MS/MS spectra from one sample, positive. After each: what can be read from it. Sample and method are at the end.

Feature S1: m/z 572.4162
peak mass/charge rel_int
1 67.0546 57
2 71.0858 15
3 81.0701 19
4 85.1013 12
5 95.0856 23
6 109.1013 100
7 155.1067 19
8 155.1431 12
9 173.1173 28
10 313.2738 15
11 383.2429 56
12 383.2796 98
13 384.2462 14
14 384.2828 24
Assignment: Tentative composition C31H58NO8+. RT 6.8 min.
Peaks:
  67.0546 = C5H7+
  71.0858 = C5H11+
  81.0701 = C6H9+
  85.1013 = C6H13+
  95.0856 = C7H11+
  109.1013 = C8H13+
  155.1067 = C9H15O2+
  155.1431 = C10H19O+
  173.1173 = C9H17O3+
  313.2738 = C19H37O3+
  383.2429 = C21H35O6+ loss of C10H23NO2
  383.2796 = C22H39O5+ loss of C9H19NO3

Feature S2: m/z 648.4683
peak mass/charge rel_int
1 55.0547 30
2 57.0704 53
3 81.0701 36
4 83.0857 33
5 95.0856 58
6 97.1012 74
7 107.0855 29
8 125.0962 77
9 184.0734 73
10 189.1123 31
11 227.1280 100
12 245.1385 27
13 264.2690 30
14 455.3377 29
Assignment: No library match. Tentative formulas, best first: C34H66NO10+ 0.75. Under C34H66NO10+: fragments: 455.3377 C26H47O6+, 264.2690 C18H34N+, 245.1385 C12H21O5+, 227.1280 C12H19O4+, 189.1123 C9H17O4+, 125.0962 C8H13O+, 107.0855 C8H11+, 97.1012 C7H13+, 95.0856 C7H11+, 83.0857 C6H11+, 81.0701 C6H9+, 57.0704 C4H9+, 55.0547 C4H7+. RT 6.9 min.

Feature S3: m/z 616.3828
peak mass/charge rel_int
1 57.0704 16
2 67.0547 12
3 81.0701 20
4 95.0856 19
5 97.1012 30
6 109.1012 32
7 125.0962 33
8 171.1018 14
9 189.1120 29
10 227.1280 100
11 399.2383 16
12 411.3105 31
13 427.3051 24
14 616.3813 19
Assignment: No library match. Tentative formulas, best first: C35H54NO8+ 0.15. Fragments with one fitting formula: 171.1018 C9H15O3+, 125.0962 C8H13O+, 109.1012 C8H13+, 97.1012 C7H13+, 95.0856 C7H11+, 81.0701 C6H9+, 67.0547 C5H7+, 57.0704 C4H9+. RT 6.9 min.

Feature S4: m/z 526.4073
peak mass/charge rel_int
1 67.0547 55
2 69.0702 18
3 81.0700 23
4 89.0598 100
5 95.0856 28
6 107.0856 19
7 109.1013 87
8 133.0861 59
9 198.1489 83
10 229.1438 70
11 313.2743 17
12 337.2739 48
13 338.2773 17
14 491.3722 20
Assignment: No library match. No formula scored well. Fragments with one fitting formula: 133.0861 C6H13O3+, 109.1013 C8H13+, 107.0856 C8H11+, 95.0856 C7H11+, 89.0598 C4H9O2+, 81.0700 C6H9+, 69.0702 C5H9+, 67.0547 C5H7+. RT 7.0 min.

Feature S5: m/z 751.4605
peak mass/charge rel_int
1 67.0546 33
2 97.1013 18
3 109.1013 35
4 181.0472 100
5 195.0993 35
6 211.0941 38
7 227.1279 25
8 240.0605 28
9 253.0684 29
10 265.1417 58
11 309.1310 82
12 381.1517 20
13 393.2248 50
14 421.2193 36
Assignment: C39H68NaO12+; most likely C39H68O12 as [M+Na]+. No structure assigned. Another ion of the same compound would help confirm this. (p = 0.71). RT 7.0 min.
Peaks:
  67.0546 = C5H7+
  97.1013 = C7H13+
  109.1013 = C8H13+
  181.0472 = C7H10NaO4+
  195.0993 = C9H16NaO3+
  211.0941 = C9H16NaO4+
  227.1279 = C12H19O4+
  253.0684 = C10H14NaO6+
  265.1417 = C13H22NaO4+
  309.1310 = C14H22NaO6+
  381.1517 = C17H26NaO8+
  393.2248 = C20H34NaO6+
  421.2193 = C21H34NaO7+

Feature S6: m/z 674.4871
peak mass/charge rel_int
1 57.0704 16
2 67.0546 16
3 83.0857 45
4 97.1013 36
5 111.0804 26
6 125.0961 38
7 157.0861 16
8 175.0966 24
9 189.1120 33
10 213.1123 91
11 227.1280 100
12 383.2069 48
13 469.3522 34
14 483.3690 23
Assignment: Tentative composition C36H68NO10+. RT 7.0 min.
Peaks:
  57.0704 = C4H9+
  67.0546 = C5H7+
  83.0857 = C6H11+
  97.1013 = C7H13+
  111.0804 = C7H11O+
  125.0961 = C8H13O+
  157.0861 = C8H13O3+
  175.0966 = C8H15O4+
  189.1120 = C9H17O4+
  213.1123 = C11H17O4+
  227.1280 = C12H19O4+
  469.3522 = C27H49O6+
  483.3690 = C28H51O6+ loss of C8H17NO4

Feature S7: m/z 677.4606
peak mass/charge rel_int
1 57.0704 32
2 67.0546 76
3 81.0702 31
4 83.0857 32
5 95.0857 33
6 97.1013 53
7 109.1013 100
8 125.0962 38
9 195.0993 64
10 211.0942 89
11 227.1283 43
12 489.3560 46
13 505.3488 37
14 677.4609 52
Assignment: Tentative composition C37H66NaO9+. RT 7.3 min.
Peaks:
  57.0704 = C4H9+
  67.0546 = C5H7+
  81.0702 = C6H9+
  83.0857 = C6H11+
  95.0857 = C7H11+
  97.1013 = C7H13+
  109.1013 = C8H13+
  125.0962 = C8H13O+
  195.0993 = C9H16NaO3+
  211.0942 = C9H16NaO4+
  227.1283 = C12H19O4+
  489.3560 = C28H50NaO5+ loss of C9H16O4
  505.3488 = C28H50NaO6+ loss of C9H16O3
  677.4609 = C37H66NaO9+ precursor

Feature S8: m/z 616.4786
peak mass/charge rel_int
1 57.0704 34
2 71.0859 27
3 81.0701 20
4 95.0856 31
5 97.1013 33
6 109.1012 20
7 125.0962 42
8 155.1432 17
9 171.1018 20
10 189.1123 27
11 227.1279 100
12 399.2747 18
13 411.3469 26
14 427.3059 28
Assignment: Tentative composition C34H66NO8+. RT 7.5 min.
Peaks:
  57.0704 = C4H9+
  71.0859 = C5H11+
  81.0701 = C6H9+
  95.0856 = C7H11+
  97.1013 = C7H13+
  109.1012 = C8H13+
  125.0962 = C8H13O+
  155.1432 = C10H19O+
  171.1018 = C9H15O3+
  189.1123 = C9H17O4+
  227.1279 = C12H19O4+
  399.2747 = C22H39O6+
  411.3469 = C25H47O4+
  427.3059 = C24H43O6+ loss of C10H23NO2

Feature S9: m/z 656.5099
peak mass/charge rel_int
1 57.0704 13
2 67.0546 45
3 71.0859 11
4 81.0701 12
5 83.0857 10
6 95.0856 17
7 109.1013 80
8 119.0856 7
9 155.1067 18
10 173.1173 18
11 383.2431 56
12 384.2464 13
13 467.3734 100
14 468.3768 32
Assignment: Tentative composition C37H70NO8+. RT 7.5 min.
Peaks:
  57.0704 = C4H9+
  67.0546 = C5H7+
  71.0859 = C5H11+
  81.0701 = C6H9+
  83.0857 = C6H11+
  95.0856 = C7H11+
  109.1013 = C8H13+
  119.0856 = C9H11+
  155.1067 = C9H15O2+
  173.1173 = C9H17O3+
  383.2431 = C21H35O6+
  467.3734 = C28H51O5+ loss of C9H19NO3

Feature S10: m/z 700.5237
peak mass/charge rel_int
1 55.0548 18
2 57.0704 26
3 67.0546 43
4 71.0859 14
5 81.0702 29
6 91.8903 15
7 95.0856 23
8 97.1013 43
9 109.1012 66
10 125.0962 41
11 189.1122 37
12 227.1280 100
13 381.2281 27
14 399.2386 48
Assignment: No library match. No formula scored well. Fragments with one fitting formula: 125.0962 C8H13O+, 109.1012 C8H13+, 97.1013 C7H13+, 95.0856 C7H11+, 81.0702 C6H9+, 71.0859 C5H11+, 67.0546 C5H7+, 57.0704 C4H9+, 55.0548 C4H7+. RT 7.5 min.

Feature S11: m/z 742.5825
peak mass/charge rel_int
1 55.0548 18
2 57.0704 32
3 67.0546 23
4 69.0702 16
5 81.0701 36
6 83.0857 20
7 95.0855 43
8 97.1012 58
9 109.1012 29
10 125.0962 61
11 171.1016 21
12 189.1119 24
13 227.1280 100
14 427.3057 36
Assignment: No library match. Tentative formulas, best first: C42H80NO9+ 0.85. The first would be C42H79NO9 as [M+H]+. Under C42H80NO9+: fragments: 427.3057 C24H43O6+, 227.1280 C12H19O4+, 189.1119 C9H17O4+, 171.1016 C9H15O3+, 125.0962 C8H13O+, 109.1012 C8H13+, 97.1012 C7H13+, 95.0855 C7H11+, 83.0857 C6H11+, 81.0701 C6H9+, 69.0702 C5H9+, 67.0546 C5H7+, 57.0704 C4H9+, 55.0548 C4H7+. RT 7.8 min.

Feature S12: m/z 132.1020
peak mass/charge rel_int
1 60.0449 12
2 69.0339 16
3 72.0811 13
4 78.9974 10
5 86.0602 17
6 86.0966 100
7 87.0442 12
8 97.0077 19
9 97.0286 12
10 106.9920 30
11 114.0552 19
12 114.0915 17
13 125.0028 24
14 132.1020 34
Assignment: C6H14NO2+; most likely C6H13NO2 as [M+H]+. No structure assigned. (p = 0.84). RT 9.8 min.
Peaks:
  60.0449 = C2H6NO+ loss of C4H8O
  69.0339 = C4H5O+ loss of C2H9NO
  72.0811 = C4H10N+ loss of C2H4O2
  86.0602 = C4H8NO+ loss of C2H6O
  86.0966 = C5H12N+ loss of CH2O2
  87.0442 = C4H7O2+ loss of C2H7N
  114.0915 = C6H12NO+ loss of H2O
  132.1020 = C6H14NO2+ precursor

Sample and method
Organism: Homo sapiens
Instrument: Q Exactive
Study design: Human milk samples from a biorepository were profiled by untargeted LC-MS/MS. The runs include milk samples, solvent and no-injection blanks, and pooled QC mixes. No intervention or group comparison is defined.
Material: human milk
